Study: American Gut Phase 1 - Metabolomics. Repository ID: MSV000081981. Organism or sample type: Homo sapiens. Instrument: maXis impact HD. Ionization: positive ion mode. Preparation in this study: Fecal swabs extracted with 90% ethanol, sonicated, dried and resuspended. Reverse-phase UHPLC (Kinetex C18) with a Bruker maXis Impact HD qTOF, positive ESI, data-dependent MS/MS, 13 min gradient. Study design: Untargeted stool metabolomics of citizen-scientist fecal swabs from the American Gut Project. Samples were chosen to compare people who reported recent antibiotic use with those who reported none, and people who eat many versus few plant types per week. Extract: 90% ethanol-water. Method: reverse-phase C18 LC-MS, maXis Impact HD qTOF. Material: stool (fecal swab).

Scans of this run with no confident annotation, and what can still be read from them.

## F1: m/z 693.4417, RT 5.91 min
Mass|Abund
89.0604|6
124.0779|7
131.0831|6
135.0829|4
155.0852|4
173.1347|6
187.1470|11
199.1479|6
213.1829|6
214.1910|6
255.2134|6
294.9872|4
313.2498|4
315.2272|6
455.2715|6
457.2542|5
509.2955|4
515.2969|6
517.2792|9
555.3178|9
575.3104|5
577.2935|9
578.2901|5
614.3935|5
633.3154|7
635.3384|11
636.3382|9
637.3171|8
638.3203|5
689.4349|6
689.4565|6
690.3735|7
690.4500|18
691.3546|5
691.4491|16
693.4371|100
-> Low-mass fragments fit 155.0852 C12H11+, 89.0604 C4H9O2+. Possible markers: 89.0604 (polyethylene glycol unit). No confident formula. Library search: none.

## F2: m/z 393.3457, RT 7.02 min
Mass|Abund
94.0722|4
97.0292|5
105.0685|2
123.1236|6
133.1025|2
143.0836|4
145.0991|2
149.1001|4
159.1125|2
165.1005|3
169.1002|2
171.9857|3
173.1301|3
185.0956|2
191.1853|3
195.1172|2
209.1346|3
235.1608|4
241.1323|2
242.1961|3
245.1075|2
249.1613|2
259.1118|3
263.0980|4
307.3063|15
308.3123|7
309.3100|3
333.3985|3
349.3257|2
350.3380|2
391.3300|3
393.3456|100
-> Neutral losses: HNCO to 350.3380. Low-mass fragments fit 169.1002 C13H13+. No confident formula. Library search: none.

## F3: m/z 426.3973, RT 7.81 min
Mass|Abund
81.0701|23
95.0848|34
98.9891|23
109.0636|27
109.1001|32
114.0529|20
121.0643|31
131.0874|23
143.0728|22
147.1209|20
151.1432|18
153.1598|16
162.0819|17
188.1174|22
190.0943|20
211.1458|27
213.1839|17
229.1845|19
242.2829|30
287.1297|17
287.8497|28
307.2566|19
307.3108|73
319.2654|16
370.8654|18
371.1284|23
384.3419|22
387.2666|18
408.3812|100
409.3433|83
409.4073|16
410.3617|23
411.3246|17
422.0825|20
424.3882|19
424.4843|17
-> Low-mass fragments fit 109.1001 C8H13+, 95.0848 C7H11+, 81.0701 C6H9+. No confident formula. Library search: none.

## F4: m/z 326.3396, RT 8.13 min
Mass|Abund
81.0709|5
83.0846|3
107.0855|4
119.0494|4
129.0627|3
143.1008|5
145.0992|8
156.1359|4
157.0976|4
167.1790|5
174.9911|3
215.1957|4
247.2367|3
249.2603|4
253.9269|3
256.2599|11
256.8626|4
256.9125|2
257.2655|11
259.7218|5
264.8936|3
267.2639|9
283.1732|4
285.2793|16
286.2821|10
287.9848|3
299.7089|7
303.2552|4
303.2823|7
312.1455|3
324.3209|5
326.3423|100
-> Ion formula probably C21H44NO+. A better scan would help confirm this.
